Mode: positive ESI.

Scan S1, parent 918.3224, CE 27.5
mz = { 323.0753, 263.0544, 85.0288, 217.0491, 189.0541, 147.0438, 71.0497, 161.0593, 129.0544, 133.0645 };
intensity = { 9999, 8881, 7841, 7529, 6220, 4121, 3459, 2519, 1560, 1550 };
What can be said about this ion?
Ion formula probably C40H56NO23+. (p = 0.82).
Peaks: m/z 323.0753 C15H15O8+; m/z 263.0544 C13H11O6+; m/z 217.0491 C12H9O4+; m/z 189.0541 C11H9O3+; m/z 161.0593 C10H9O2+; m/z 147.0438 C9H7O2+; m/z 133.0645 C9H9O+; m/z 129.0544 C6H9O3+; m/z 85.0288 C4H5O2+; m/z 71.0497 C4H7O+

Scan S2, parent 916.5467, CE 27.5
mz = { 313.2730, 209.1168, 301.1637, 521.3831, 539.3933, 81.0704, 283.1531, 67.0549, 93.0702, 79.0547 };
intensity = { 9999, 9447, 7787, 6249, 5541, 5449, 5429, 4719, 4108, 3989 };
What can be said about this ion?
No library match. Formula: undetermined. Small ions: 93.0702 C7H9+, 81.0704 C6H9+, 79.0547 C6H7+, 67.0549 C5H7+.

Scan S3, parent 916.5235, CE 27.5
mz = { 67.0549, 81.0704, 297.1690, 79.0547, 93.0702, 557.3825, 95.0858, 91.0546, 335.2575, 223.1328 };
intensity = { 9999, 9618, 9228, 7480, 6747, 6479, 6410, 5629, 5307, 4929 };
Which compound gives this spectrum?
C46H78NO17+; most likely C46H74O17 as [M+NH4]+. No structure assigned. (p = 0.81).
Peaks: m/z 557.3825 C34H53O6+; m/z 335.2575 C21H35O3+; m/z 297.1690 C16H25O5+; m/z 223.1328 C13H19O3+; m/z 95.0858 C7H11+; m/z 93.0702 C7H9+; m/z 91.0546 C7H7+; m/z 81.0704 C6H9+; m/z 79.0547 C6H7+; m/z 67.0549 C5H7+

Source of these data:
Source given for the study: Cercis glabra
Acquired on: Q Exactive
Project: Reference metabolome of Cercis glabra, several tissues, redundant spectra removed
